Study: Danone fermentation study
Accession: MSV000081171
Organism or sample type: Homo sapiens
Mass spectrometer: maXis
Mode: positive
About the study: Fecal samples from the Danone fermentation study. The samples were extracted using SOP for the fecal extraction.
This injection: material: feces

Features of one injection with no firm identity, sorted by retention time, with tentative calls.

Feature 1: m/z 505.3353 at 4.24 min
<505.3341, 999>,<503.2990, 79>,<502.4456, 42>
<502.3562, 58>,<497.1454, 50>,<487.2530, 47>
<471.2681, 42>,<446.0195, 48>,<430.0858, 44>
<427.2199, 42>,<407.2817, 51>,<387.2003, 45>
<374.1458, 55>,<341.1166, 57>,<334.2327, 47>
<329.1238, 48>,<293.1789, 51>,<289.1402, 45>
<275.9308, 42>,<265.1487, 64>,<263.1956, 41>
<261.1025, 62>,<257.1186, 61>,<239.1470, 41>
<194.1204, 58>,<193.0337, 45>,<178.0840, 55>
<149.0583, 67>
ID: Ion formula probably C24H50NaO9+. Another ion of the same compound would help confirm this.

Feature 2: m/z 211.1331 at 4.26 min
<211.1315, 183> [C12H19O3+ precursor],<198.1275, 36>,<193.1251, 93>
<188.0931, 35>,<173.0487, 33>,<149.0589, 999> [C9H9O2+ loss of C3H10O]
<147.0858, 31>,<138.1268, 35>,<133.0266, 38>
<105.0322, 422>,<95.0479, 45> [C6H7O+],<83.0824, 57>
<81.0312, 90>
ID: Likely formula C12H18O3 ([M+H]+, ion C12H19O3+). A better scan would help confirm this. (p = 0.79)

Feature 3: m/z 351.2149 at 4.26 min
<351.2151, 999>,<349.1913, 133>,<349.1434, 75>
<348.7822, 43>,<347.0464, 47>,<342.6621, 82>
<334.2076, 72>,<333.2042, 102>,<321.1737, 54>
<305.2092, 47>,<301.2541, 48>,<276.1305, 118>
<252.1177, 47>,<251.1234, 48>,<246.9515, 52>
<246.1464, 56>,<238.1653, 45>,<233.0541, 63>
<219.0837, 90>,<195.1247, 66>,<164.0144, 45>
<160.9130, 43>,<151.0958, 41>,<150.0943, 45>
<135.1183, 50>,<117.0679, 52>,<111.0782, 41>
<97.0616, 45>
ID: Ion formula probably C20H31O5+. A better scan would help confirm this.

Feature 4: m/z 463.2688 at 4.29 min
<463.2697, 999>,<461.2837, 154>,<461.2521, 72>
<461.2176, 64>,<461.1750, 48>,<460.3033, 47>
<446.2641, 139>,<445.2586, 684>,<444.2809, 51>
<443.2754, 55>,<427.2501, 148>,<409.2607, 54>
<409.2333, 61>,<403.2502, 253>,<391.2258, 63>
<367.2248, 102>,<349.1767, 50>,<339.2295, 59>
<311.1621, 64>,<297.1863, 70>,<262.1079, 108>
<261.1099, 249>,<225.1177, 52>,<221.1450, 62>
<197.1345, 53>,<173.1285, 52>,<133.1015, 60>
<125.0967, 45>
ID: Likely formula C26H38O7 ([M+H]+, ion C26H39O7+).

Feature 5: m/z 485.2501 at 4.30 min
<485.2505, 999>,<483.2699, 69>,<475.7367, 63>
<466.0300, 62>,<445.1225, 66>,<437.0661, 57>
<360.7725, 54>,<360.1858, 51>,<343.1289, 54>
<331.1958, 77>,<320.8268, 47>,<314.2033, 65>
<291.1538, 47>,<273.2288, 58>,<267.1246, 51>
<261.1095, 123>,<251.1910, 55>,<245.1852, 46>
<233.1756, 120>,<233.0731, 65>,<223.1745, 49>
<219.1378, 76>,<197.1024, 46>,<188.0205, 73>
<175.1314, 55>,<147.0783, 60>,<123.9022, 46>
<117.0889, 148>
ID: Composition C26H38NaO7+; not identified further. Another ion of the same compound would help confirm this.

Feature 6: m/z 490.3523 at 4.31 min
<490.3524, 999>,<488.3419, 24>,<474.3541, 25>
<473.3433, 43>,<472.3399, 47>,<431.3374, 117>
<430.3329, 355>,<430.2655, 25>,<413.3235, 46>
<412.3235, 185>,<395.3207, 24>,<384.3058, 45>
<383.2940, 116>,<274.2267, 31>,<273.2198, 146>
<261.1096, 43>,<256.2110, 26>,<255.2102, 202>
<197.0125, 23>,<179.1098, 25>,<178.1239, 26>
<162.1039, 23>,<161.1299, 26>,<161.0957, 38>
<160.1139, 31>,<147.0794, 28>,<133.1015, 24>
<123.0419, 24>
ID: Composition C29H48NO5+; not identified further. A better scan would help confirm this.

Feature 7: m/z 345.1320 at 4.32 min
<345.1325, 319> [C19H21O6+ precursor],<336.6783, 69>,<328.2133, 46>
<312.2257, 55>,<311.2253, 48>,<297.1166, 74>
<296.1013, 48>,<293.2023, 89>,<292.0854, 49>
<254.1731, 46>,<211.1432, 45>,<197.0152, 52>
<179.0706, 333> [C10H11O3+],<179.0468, 43>,<179.0068, 43>
<177.0769, 50>,<164.0792, 249>,<163.0746, 999> [C10H11O2+]
<149.0604, 244>,<136.0491, 53>,<135.0460, 127>
<130.0751, 43>,<129.0671, 49>,<109.0255, 43>
<106.0345, 50>,<105.0321, 352>,<99.0787, 46>
<86.9668, 46>
ID: Ion formula probably C19H21O6+. A better scan would help confirm this. (p = 0.87)

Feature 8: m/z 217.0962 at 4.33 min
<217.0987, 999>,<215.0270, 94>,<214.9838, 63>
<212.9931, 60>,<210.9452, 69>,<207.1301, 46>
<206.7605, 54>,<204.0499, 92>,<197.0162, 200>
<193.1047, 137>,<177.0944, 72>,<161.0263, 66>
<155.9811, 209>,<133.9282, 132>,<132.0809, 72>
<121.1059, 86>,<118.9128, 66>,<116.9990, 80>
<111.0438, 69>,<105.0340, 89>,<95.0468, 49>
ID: By mass alone: 132.0809 C9H10N+, 111.0438 C6H7O2+.

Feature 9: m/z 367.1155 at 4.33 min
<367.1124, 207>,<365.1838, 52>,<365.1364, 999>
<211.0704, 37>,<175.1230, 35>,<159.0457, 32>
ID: Ion formula probably C19H20NaO6+. A better scan would help confirm this. Some main peaks are unassigned, so the spectrum may be mixed.

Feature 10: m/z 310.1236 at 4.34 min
<310.1240, 214> [C12H25NO4PS+ precursor],<293.2092, 56>,<279.0827, 107>
<254.0616, 211>,<224.0212, 31>,<223.0196, 281>
<197.9983, 91> [C4H9NO4PS+],<184.9670, 133>,<167.9581, 69>
<166.9564, 999> [C3H4O4PS+],<118.0319, 408> [C4H8NOS+],<116.0155, 420> [C4H6NOS+]
<100.0206, 458> [C4H6NS+],<82.9882, 35>
ID: Likely formula C12H24NO4PS ([M+H]+, ion C12H25NO4PS+). (p = 0.82)

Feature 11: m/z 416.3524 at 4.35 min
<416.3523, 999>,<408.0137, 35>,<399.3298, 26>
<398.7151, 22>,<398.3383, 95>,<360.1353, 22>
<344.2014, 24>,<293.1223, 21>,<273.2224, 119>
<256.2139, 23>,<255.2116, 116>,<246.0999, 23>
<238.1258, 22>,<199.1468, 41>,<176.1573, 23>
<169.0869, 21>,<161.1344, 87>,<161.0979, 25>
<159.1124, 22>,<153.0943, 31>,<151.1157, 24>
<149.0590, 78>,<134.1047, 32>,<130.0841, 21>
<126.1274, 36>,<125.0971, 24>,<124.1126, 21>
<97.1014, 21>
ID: Composition C27H46NO2+; not identified further.

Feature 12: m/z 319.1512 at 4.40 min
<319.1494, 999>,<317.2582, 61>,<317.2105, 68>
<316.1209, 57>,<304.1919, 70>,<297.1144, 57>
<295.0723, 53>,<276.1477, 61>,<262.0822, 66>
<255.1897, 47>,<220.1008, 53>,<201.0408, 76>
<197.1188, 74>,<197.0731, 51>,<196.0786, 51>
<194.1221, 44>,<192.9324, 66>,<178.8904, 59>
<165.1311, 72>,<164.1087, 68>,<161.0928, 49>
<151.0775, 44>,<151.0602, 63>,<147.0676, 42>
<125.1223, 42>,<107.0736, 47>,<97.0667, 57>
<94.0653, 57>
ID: Ion formula probably C16H24NaO5+. A better scan would help confirm this.

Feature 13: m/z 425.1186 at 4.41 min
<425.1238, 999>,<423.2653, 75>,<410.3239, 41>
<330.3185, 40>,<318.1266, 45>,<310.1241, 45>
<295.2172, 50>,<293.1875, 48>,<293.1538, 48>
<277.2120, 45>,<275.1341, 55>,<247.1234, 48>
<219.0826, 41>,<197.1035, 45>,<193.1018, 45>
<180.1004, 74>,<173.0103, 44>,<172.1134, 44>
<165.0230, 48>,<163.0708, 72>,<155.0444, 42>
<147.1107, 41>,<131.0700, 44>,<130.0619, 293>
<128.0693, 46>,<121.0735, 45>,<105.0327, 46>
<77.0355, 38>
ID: By mass alone: 155.0444 C6H7N2O3+, 131.0700 C6H11O3+.

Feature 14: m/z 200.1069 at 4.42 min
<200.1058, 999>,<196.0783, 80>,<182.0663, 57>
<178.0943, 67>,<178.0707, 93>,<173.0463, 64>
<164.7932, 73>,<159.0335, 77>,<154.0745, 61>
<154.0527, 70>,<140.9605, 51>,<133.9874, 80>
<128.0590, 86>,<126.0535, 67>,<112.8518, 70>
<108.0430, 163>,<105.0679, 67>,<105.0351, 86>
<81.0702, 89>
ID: Ion formula probably C13H14NO+. A better scan would help confirm this.

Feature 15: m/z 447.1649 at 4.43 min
<445.2500, 39>,<429.2906, 76>,<342.1028, 43>
<341.0966, 41>,<281.1183, 32>,<237.0721, 61>
<227.1277, 58> [C12H19O4+],<211.0992, 34>,<194.0865, 54>
<193.0858, 170> [C11H13O3+],<150.0629, 63>,<149.0590, 999> [C9H9O2+]
<149.0222, 285> [C8H5O3+],<121.1010, 35>,<105.0329, 70> [C7H5O+]
<89.0578, 118>
ID: Ion formula probably C23H27O9+. Likely class: Benzene and substituted derivatives. A better scan would help confirm this. (p = 0.88).
Possible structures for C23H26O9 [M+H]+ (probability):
O=C(OCCOCCOCCOCCOC(=O)c1ccccc1C(=O)O)c1ccccc1 (in silico), p=10%
O=C(OCCOCCOC(=O)c1ccccc1C(=O)OCCOCCO)c1ccccc1 (in silico), p=5%
something else, p=85%

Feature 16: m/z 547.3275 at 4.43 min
<547.3286, 988> [C32H43N4O4+ precursor],<545.3093, 94>,<545.2672, 36>
<423.2449, 247>,<422.2447, 999> [C27H34O4+•],<363.2229, 61>
<362.2259, 52>,<362.1809, 42>,<361.2205, 44>
<349.2021, 43> [C21H25N4O+],<338.1085, 216>,<337.1053, 659> [C18H15N3O4+•]
<334.1968, 56>,<332.1833, 40>,<271.1472, 52> [C21H19+]
<261.1103, 44>,<256.1524, 85>,<255.1485, 465> [C16H19N2O+]
<233.0732, 65>,<213.1345, 35>,<197.1060, 55> [C13H13N2+]
<197.0143, 47>,<186.0938, 35>,<149.0577, 52>
<136.0814, 38>,<133.0840, 41>,<109.1044, 35>
<98.9795, 46>
ID: Likely formula C32H42N4O4 ([M+H]+, ion C32H43N4O4+). Likely class: Tetrapyrroles and derivatives. A better scan would help confirm this. (p = 0.75)

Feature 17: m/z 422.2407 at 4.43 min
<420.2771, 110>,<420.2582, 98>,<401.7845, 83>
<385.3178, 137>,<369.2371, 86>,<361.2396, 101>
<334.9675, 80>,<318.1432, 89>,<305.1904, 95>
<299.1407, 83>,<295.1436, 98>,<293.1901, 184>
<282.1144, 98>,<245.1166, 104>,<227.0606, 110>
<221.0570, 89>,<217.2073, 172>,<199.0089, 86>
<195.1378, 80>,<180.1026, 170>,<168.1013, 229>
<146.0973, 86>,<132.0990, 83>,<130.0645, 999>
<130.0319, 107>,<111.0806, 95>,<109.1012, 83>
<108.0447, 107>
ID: By mass alone: 130.0645 C9H8N+, 111.0806 C7H11O+, 109.1012 C8H13+. Often a marker: 130.0645 (indole methylene); isomers are possible.

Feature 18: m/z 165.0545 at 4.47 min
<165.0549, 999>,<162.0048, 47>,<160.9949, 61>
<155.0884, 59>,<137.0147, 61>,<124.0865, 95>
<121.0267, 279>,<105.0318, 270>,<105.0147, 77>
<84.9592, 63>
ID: Composition C9H9O3+; not identified further. A better scan would help confirm this.

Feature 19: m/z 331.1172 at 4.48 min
<166.0544, 56>,<165.0543, 479> [C9H9O3+],<150.0598, 118>
<149.0593, 999> [C9H9O2+],<121.0275, 282> [C7H5O2+],<105.0343, 78>
ID: Likely formula C18H18O6 ([M+H]+, ion C18H19O6+). Likely class: Benzene and substituted derivatives. A better scan would help confirm this. (p = 0.93).
Possible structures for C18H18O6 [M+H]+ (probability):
O=C(OCCOCCOC(=O)c1ccc(O)cc1)c1ccccc1 (in silico), p=15%
O=C(OCCOCCOC(=O)c1ccccc1O)c1ccccc1 (in silico), p=6%
something else, p=79%
